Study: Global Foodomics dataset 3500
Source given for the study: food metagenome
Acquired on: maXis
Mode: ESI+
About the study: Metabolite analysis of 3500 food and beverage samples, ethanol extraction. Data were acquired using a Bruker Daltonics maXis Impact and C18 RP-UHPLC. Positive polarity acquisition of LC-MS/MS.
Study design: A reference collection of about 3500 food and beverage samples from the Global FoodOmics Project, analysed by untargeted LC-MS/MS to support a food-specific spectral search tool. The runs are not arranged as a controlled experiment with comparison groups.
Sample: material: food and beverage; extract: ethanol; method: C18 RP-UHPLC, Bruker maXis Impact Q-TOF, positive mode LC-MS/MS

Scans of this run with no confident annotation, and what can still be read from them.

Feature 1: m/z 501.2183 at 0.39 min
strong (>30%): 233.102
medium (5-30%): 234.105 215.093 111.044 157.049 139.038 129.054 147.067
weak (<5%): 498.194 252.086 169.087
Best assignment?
Small ions: 147.067 C7H7N4+, 111.044 C6H7O2+. No formula scored well. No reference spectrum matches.

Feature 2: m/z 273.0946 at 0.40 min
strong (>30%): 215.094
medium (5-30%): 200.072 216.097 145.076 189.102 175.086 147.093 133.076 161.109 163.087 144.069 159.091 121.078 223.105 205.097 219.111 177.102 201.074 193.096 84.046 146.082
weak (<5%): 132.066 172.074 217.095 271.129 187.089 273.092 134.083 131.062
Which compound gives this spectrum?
Small ions: 145.076 C9H9N2+, 133.076 C8H9N2+. No formula scored well. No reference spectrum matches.

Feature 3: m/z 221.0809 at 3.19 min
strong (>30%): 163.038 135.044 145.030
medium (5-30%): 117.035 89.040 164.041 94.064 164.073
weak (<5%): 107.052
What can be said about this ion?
Tentatively COc1cc(C=CC(=O)OCCO)ccc1O or a related isomer (C12H14O5, [M+H-H2O]+). This scan alone may not settle the call. (p = 0.51).
Structure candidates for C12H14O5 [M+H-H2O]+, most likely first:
COc1cc(C=CC(=O)OCCO)ccc1O: 0.38
none of these: 0.62
Assigned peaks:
89.040: C7H5+
135.044: C8H7O2+ (loss of C4H6O2)
163.038: C9H7O3+ (loss of C3H6O)

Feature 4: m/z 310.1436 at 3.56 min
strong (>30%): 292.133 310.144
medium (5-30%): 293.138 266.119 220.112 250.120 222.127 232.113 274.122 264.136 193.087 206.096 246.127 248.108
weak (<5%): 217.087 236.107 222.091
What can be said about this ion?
Neutral losses: H2O to 292.133, 2 H2O to 274.122. Formula candidates: C19H20NO3+ (score 0.93, explains 48%). The first would be C19H19NO3 as [M+H]+. Assuming C19H20NO3+: peaks explained: 292.133 C19H18NO2+, 266.119 C17H16NO2+, 248.108 C17H14NO+, 246.127 C18H16N+, 236.107 C16H14NO+, 232.113 C17H14N+, 222.091 C15H12NO+, 220.112 C16H14N+, 217.087 C13H13O3+, 206.096 C15H12N+, 193.087 C11H13O3+. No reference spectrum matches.

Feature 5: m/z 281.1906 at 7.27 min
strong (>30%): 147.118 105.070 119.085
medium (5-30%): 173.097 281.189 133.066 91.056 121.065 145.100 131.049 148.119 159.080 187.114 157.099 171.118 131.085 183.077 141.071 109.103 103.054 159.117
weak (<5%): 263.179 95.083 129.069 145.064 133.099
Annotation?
Small ions: 159.117 C12H15+, 159.080 C11H11O+, 131.049 C9H7O+, 121.065 C8H9O+, 105.070 C8H9+. No formula scored well. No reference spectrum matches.
